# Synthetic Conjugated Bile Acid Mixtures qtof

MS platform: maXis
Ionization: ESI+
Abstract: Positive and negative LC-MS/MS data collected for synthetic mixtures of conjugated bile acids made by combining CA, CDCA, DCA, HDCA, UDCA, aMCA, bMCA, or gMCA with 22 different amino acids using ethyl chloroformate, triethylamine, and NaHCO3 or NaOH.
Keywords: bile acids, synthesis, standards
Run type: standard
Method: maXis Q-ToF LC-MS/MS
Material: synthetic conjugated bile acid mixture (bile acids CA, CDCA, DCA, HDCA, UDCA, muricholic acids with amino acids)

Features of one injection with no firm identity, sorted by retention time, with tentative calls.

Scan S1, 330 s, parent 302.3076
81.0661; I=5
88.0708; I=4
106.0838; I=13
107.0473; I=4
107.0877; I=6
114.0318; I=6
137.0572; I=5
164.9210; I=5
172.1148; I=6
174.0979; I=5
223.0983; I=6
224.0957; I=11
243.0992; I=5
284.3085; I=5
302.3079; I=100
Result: Best ion formula, uncertain: C18H40NO2+. This scan alone may not settle the call.

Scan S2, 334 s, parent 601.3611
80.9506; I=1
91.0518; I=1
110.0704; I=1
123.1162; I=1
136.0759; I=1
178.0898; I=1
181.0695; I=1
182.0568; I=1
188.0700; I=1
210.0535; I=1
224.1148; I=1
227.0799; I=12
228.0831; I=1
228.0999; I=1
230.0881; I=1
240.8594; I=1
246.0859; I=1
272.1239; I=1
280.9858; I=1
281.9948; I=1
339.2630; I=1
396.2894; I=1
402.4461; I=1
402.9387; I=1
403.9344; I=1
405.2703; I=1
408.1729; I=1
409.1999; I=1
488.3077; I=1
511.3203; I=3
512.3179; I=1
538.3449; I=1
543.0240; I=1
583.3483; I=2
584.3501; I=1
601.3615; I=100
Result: Best ion formula, uncertain: C35H50N2NaO5+. Confidence 0.56.
Assigned peaks: 601.3615 precursor; 583.3483 C35H48N2NaO4+; 228.0999 C12H15NNaO2+; 227.0799 C11H12N2NaO2+; 210.0535 C11H9NNaO2+; 136.0759 C8H10NO+

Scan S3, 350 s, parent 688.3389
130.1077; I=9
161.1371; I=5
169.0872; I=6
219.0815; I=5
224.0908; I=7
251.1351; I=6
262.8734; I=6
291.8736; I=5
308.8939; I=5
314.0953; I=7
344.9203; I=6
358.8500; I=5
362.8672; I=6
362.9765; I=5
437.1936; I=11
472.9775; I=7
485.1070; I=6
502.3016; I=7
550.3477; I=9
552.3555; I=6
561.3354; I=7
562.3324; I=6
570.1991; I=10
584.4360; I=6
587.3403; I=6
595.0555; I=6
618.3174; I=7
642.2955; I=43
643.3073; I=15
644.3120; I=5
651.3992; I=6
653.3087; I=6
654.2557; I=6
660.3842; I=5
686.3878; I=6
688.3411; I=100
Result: Losses from the precursor: H2O + NH3 to 653.3087, C2H6O to 642.2955.

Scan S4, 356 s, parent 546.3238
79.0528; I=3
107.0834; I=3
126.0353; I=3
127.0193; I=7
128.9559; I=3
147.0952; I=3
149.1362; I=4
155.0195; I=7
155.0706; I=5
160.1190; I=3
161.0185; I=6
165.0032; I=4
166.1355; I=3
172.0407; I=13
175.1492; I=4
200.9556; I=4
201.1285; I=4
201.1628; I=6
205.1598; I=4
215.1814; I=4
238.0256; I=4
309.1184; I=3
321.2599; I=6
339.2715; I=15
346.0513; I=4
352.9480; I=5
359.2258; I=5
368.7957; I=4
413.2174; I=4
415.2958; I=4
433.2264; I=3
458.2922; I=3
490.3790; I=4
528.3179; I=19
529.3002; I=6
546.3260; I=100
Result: Best ion formula, uncertain: C29H49NNaO5S+. Confidence 0.52.
Assigned peaks: 546.3260 precursor; 529.3002 C29H46NaO5S+; 528.3179 C29H47NNaO4S+; 309.1184 C16H21O4S+; 215.1814 C16H23+; 205.1598 C14H21O+; 201.1285 C14H17O+; 175.1492 C13H19+; 165.0032 C8H5O2S+; 155.0706 C8H11O3+

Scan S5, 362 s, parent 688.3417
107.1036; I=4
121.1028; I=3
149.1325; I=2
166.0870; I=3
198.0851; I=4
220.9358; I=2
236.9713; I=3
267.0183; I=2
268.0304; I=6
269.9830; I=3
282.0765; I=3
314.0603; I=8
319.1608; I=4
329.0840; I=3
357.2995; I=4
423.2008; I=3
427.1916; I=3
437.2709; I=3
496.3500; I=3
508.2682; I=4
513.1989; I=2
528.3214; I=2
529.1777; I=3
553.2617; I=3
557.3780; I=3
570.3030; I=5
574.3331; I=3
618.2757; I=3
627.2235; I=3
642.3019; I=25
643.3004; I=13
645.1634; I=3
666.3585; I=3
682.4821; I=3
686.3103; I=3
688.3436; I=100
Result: Losses from the precursor: C2H6O to 642.3019. Small ions: 121.1028 C9H13+.

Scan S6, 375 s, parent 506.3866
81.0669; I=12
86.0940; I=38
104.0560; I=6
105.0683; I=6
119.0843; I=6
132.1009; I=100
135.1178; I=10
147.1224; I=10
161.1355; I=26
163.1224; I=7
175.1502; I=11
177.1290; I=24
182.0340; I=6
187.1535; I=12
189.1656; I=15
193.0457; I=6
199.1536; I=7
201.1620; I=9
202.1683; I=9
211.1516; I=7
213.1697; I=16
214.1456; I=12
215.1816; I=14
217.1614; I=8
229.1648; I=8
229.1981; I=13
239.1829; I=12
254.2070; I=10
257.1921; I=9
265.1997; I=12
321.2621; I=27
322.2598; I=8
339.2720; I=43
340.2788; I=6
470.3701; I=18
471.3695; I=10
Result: Tentatively leucinodeoxycholic acid, CC(C)CC(NC(=O)CCC(C)C1CCC2C3CCC4CC(O)CCC4(C)C3CC(O)C12C)C(=O)O or a related isomer (C30H51NO5, [M+H]+). Class: Steroids and steroid derivatives. Confidence 0.52.
Ranked candidates for C30H51NO5 [M+H]+: leucinodeoxycholic acid, CC(C)CC(NC(=O)CCC(C)C1CCC2C3CCC4CC(O)CCC4(C)C3CC(O)C12C)C(=O)O, p=29%; Ile-DCA, CCC(C)C(NC(=O)CCC(C)C1CCC2C3CCC4CC(O)CCC4(C)C3CC(O)C12C)C(=O)O, p=11%; Leucine conjugated chenodeoxycholic acid, CC(C)CC(NC(=O)CCC(C)C1CCC2C3C(O)CC4CC(O)CCC4(C)C3CCC12C)C(=O)O, p=3%; other, p=57%
Assigned peaks: 470.3701 C30H48NO3+; 322.2598 C16H36NO5+; 321.2621 C17H37O5+; 265.1997 C13H29O5+; 257.1921 C18H25O+; 239.1829 C18H23+; 229.1981 C17H25+; 217.1614 C15H21O+; 215.1816 C16H23+; 214.1456 C11H20NO3+; 211.1516 C16H19+; 189.1656 C14H21+; 177.1290 C12H17O+; 175.1502 C13H19+; 135.1178 C10H15+; 132.1009 C6H14NO2+

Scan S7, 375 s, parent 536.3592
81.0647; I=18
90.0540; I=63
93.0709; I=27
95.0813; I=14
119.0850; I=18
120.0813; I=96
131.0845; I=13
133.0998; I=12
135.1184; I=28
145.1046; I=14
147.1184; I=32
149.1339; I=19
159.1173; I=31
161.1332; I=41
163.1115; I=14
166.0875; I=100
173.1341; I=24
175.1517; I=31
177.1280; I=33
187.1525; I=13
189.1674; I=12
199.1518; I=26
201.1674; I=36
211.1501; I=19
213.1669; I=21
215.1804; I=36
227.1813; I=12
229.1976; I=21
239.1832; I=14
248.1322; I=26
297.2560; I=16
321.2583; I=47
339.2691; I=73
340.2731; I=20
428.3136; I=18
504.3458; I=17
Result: Small ions: 149.1339 C11H17+, 147.1184 C11H15+, 135.1184 C10H15+, 93.0709 C7H9+, 90.0540 C3H8NO2+.

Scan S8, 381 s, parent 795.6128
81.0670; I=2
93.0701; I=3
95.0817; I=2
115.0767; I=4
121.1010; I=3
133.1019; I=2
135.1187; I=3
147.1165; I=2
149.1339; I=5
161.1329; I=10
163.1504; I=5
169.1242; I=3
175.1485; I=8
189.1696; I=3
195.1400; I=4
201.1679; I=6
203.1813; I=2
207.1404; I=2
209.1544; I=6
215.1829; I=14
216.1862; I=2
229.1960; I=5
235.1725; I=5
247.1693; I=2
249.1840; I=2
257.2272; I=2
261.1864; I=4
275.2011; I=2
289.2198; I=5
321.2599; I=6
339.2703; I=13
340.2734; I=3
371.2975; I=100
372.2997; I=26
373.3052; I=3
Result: Tentatively CC1CC2CC(O)CCC2(C)C2CC(O)C3(C)C(C(C)CCCC(=O)OC4CCC5(C)C(C4)CC(O)C4C5CCC5(C)C(C(C)CCC(=O)O)CCC45)CCC3C12 or a related isomer (C50H82O7, [M+H]+). Confidence 0.59.
Assigned peaks: 371.2975 C25H39O2+; 321.2599 C24H33+; 289.2198 C19H29O2+; 261.1864 C17H25O2+; 235.1725 C15H23O2+; 229.1960 C17H25+; 215.1829 C16H23+; 209.1544 C13H21O2+; 195.1400 C12H19O2+; 175.1485 C13H19+; 163.1504 C12H19+; 161.1329 C12H17+; 149.1339 C11H17+

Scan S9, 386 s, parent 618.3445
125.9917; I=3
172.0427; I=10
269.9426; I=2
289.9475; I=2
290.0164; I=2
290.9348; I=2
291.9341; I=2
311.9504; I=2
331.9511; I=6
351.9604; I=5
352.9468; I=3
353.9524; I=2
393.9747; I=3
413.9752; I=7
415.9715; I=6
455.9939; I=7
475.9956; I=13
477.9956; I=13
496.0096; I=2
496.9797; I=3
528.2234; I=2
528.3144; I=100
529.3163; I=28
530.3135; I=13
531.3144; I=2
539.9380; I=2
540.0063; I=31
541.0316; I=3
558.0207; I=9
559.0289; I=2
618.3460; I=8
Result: Best ion formula, uncertain: C26H48N7O10+. This spectrum alone may not be enough to confirm it. Confidence 0.61.
Assigned peaks: 618.3460 precursor; 528.3144 C23H42N7O7+

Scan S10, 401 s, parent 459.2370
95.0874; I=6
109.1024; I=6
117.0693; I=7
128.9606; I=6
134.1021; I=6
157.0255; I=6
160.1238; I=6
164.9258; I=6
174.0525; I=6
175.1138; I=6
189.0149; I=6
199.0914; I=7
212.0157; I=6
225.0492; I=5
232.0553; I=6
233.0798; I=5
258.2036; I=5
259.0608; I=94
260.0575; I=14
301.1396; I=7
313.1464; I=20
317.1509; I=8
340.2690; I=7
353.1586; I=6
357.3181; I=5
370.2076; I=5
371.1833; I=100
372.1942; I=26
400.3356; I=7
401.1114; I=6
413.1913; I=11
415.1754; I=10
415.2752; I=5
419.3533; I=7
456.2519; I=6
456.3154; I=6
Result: Best ion formula, uncertain: C24H36NaO7+. This scan alone may not settle the call. Confidence 0.75.
Assigned peaks: 415.1754 C21H28NaO7+; 371.1833 C20H28NaO5+; 301.1396 C16H22NaO4+; 259.0608 C12H12NaO5+; 189.0149 C8H6NaO4+; 175.1138 C12H15O+; 157.0255 C8H6NaO2+; 109.1024 C8H13+; 95.0874 C7H11+

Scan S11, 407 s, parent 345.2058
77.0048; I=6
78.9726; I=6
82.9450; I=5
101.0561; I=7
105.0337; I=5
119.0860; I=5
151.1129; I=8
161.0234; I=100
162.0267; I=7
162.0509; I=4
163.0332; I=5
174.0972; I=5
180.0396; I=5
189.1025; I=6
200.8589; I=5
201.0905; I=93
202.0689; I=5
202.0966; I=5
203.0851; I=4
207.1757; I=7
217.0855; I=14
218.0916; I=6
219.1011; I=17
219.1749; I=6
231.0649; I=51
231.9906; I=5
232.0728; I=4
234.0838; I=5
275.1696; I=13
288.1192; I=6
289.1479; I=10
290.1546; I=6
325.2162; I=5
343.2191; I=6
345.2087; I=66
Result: Best ion formula, uncertain: C21H29O4+. This scan alone may not settle the call. Confidence 0.77.
Assigned peaks: 345.2087 precursor; 289.1479 C17H21O4+; 231.0649 C13H11O4+; 219.1749 C15H23O+; 219.1011 C13H15O3+; 217.0855 C13H13O3+; 207.1757 C14H23O+; 201.0905 C13H13O2+; 161.0234 C9H5O3+; 151.1129 C10H15O+; 119.0860 C9H11+; 105.0337 C7H5O+

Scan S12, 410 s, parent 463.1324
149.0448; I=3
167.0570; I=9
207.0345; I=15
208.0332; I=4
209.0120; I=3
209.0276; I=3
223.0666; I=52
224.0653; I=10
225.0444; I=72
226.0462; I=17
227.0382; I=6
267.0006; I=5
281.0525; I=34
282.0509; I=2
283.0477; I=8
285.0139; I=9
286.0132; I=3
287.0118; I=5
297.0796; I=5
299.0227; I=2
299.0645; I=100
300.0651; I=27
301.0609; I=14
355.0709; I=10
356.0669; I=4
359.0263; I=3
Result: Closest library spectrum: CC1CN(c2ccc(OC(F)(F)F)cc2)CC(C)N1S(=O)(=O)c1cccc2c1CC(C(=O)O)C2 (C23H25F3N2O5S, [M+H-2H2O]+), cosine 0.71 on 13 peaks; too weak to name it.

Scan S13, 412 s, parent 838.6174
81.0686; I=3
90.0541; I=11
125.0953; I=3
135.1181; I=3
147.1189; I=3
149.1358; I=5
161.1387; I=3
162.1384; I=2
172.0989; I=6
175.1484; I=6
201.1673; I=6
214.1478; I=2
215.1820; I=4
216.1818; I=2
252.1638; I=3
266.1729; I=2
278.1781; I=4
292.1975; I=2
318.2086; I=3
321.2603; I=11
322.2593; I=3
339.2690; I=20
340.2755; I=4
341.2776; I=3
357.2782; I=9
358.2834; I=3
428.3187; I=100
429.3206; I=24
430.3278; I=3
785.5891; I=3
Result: Small ions: 90.0541 C3H8NO2+. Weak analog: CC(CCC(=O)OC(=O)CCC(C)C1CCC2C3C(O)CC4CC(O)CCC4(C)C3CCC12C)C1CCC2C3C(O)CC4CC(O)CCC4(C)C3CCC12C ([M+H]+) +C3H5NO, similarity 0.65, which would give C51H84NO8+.
